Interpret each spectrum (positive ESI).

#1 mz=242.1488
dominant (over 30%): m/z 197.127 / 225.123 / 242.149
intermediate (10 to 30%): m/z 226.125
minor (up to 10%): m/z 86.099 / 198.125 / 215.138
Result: Tentatively CC(C)CC1NC(=O)C(CCC(N)=O)NC1=O or a related isomer (C11H19N3O3, [M+H]+). Class: Carboxylic acids and derivatives. (p = 0.70). Elutes at 1.7 min.
Structure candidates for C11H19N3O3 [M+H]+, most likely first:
CC(C)CC1NC(=O)C(CCC(N)=O)NC1=O: 70%
not listed: 30%
Fragment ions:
242.149 C11H20N3O3+ (precursor)
225.123 C11H17N2O3+ loss of NH3
215.138 C10H19N2O3+ loss of HCN
197.127 C10H17N2O2+ loss of CH3NO

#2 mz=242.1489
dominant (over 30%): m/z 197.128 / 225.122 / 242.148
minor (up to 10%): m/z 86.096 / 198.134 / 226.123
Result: [M+H]+ of C11H19N3O3; probably CC(C)CC1NC(=O)C(CCC(N)=O)NC1=O or a near isomer. Class: Carboxylic acids and derivatives. (p = 0.72). Elutes at 1.7 min.
Structure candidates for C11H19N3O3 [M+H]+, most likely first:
CC(C)CC1NC(=O)C(CCC(N)=O)NC1=O: 72%
not listed: 28%
Fragment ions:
242.148 C11H20N3O3+ (precursor)
225.122 C11H17N2O3+ loss of NH3
197.128 C10H17N2O2+ loss of CH3NO

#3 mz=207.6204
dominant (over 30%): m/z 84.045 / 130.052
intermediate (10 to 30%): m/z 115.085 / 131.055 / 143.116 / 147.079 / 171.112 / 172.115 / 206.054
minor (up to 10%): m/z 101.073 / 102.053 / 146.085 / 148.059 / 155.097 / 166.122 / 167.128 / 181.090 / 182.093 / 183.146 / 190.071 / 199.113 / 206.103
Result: Formula: undetermined. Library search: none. Elutes at 1.7 min.

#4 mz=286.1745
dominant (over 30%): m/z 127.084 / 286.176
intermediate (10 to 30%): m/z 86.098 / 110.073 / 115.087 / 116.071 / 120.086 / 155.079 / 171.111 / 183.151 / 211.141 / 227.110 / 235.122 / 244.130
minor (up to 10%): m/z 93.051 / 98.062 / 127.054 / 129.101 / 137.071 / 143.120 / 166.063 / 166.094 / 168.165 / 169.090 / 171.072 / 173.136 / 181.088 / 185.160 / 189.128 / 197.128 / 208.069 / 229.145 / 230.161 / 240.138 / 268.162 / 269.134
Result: Likely formula C13H23N3O4 ([M+H]+, ion C13H24N3O4+). This scan alone may not settle the call. (p = 0.83). Elutes at 1.7 min.
Structure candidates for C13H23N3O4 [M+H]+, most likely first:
CC(C)CC(N)C(=O)NCC(=O)N1CCCC1C(=O)O: 17%
Ile-Gly-Pro, CCC(C)C(N)C(=O)NCC(=O)N1CCCC1C(=O)O: 9%
Gly-Leu-Pro, CC(C)CC(NC(=O)CN)C(=O)N1CCCC1C(=O)O: 6%
Gly-Ile-Pro, CCC(C)C(NC(=O)CN)C(=O)N1CCCC1C(=O)O: 4%
not listed: 64%
Fragment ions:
286.176 C13H24N3O4+ (precursor)
244.130 C10H18N3O4+ loss of C3H6
229.145 C12H21O4+ loss of CH3N3
197.128 C10H17N2O2+ loss of C3H7NO2
183.151 C10H19N2O+ loss of C3H5NO3
171.111 C8H15N2O2+ loss of C5H9NO2
155.079 C7H11N2O2+ loss of C6H13NO2
137.071 C7H9N2O+ loss of C6H15NO3
129.101 C6H13N2O+ loss of C7H11NO3
127.054 C10H7+ loss of C3H17N3O4
116.071 C5H10NO2+ loss of C8H14N2O2
115.087 C5H11N2O+ loss of C8H13NO3
86.098 C5H12N+

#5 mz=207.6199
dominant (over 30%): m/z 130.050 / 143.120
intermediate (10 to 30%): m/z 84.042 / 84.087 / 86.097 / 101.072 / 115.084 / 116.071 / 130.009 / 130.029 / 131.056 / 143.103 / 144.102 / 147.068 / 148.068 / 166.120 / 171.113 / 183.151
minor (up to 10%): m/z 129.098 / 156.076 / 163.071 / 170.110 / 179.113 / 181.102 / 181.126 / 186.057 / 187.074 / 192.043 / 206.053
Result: Formula: undetermined. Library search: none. Elutes at 1.8 min.

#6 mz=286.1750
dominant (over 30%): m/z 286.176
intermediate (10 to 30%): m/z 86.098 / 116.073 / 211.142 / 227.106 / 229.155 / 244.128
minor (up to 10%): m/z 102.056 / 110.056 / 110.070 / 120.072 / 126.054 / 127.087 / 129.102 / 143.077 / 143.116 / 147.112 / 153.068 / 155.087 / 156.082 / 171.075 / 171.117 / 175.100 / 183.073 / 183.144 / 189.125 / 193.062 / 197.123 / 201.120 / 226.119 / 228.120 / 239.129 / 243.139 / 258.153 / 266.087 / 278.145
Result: Ion formula C13H24N3O4+; adduct and structure open. This scan alone may not settle the call. Elutes at 1.8 min.

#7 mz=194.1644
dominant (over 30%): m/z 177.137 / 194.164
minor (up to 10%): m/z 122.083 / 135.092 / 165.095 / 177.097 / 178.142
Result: Likely formula C11H19N3 ([M+H]+, ion C11H20N3+). (p = 0.72). Elutes at 1.8 min.
Fragment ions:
194.164 C11H20N3+ (precursor)
177.137 C11H17N2+ loss of NH3

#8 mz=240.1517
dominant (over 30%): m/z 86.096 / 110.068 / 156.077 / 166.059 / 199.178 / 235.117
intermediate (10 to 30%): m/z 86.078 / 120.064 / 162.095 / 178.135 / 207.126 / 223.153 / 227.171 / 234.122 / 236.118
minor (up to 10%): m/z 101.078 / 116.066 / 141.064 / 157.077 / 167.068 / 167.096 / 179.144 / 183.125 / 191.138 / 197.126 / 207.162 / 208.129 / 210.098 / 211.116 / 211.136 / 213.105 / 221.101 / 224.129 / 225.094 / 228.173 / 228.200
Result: Fragments with one fitting formula: 120.064 C4H10NO3+, 86.096 C5H12N+. Often a marker: 86.096 (leucine or isoleucine immonium); isomers are possible. Formula: undetermined. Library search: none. Elutes at 1.9 min.

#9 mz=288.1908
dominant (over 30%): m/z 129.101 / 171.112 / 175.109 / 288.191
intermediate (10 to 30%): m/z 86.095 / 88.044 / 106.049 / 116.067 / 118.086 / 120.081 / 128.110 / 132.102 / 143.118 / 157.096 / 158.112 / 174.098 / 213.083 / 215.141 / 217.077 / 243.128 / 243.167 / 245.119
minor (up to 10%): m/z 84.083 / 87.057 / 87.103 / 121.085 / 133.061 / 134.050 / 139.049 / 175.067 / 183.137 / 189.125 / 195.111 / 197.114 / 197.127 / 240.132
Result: Likely formula C13H25N3O4 ([M+H]+, ion C13H26N3O4+). This scan alone may not settle the call. (p = 0.92). Elutes at 2.1 min.
Fragment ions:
288.191 C13H26N3O4+ (precursor)
240.132 C11H18N3O3+ loss of C2H8O
197.127 C10H17N2O2+ loss of C3H9NO2
195.111 C10H15N2O2+ loss of C3H11NO2
183.137 C11H19O2+ loss of C2H7N3O2
175.109 C7H15N2O3+ loss of C6H11NO
171.112 C8H15N2O2+ loss of C5H11NO2
157.096 C7H13N2O2+ loss of C6H13NO2
143.118 C7H15N2O+ loss of C6H11NO3
139.049 C6H7N2O2+ loss of C7H19NO2
133.061 C4H9N2O3+ loss of C9H17NO
132.102 C6H14NO2+ loss of C7H12N2O2
129.101 C6H13N2O+ loss of C7H13NO3
120.081 C8H10N+ loss of C5H16N2O4
118.086 C5H12NO2+ loss of C8H14N2O2
106.049 C3H8NO3+ loss of C10H18N2O
87.057 C3H7N2O+
86.095 C5H12N+

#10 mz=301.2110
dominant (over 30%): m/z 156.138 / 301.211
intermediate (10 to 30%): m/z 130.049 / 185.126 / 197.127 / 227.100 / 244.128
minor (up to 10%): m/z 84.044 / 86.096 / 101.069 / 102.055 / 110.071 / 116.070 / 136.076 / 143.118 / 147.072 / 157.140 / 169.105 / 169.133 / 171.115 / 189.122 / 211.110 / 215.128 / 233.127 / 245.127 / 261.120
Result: Likely formula C15H28N2O4 ([M+H]+, ion C15H29N2O4+). (p = 0.73). Elutes at 2.1 min.
Fragment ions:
301.211 C15H29N2O4+ (precursor)
215.128 C11H19O4+ loss of C4H10N2
197.127 C10H17N2O2+ loss of C5H12O2
189.122 C8H17N2O3+ loss of C7H12O
171.115 C13H15+ loss of C2H14N2O4
169.133 C9H17N2O+ loss of C6H12O3
156.138 C9H18NO+ loss of C6H11NO3
136.076 C8H10NO+ loss of C7H19NO3
130.049 C5H8NO3+ loss of C10H21NO
102.055 C4H8NO2+ loss of C11H21NO2
86.096 C5H12N+
84.044 C4H6NO+

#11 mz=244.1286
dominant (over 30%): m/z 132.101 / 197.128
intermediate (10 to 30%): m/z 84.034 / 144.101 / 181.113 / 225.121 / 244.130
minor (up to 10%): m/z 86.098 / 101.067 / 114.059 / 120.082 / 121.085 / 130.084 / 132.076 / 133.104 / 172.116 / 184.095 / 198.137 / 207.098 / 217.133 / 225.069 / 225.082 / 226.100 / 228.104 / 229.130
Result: Ion formula probably C10H18N3O4+. Elutes at 2.3 min.

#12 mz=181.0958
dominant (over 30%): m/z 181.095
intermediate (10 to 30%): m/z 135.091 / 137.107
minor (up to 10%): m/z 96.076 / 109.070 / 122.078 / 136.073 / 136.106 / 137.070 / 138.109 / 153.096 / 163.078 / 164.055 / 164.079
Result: Ion formula probably C9H13N2O2+. This scan alone may not settle the call. (p = 0.81). Elutes at 2.5 min.
Fragment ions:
181.095 C9H13N2O2+ (precursor)
137.107 C8H13N2+ loss of CO2
137.070 C7H9N2O+ loss of C2H4O
135.091 C8H11N2+ loss of CH2O2

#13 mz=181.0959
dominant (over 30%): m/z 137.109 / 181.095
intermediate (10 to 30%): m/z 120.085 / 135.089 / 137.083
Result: Ion formula C9H13N2O2+; adduct and structure open. This scan alone may not settle the call. Elutes at 2.5 min.

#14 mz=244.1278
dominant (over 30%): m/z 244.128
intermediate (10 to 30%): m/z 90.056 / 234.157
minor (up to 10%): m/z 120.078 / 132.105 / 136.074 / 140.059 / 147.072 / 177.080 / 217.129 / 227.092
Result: Ion formula probably C10H18N3O4+. This scan alone may not settle the call. Elutes at 2.6 min.

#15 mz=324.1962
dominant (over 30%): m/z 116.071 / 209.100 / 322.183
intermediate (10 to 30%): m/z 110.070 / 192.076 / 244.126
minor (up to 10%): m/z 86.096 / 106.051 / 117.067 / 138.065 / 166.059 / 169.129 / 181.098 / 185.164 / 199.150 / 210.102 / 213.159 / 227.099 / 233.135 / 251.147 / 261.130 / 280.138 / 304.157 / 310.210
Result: Fragments with one fitting formula: 116.071 C5H10NO2+, 86.096 C5H12N+. Ranked ion formulas (unconfirmed): C18H30NO2S+ 0.13. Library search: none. Elutes at 2.8 min.

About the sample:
Organism or sample type: Staphylococcus pasteuri
MS platform: maXis
Preparation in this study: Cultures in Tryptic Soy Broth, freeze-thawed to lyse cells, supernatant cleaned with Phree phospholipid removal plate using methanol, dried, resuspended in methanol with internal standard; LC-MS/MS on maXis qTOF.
Sample: medium: Tryptic Soy Broth; material: bacterial culture supernatant extract; extract: methanol; setting: healthy human skin isolate
Data set: Staphylococcus healthy skin isolates
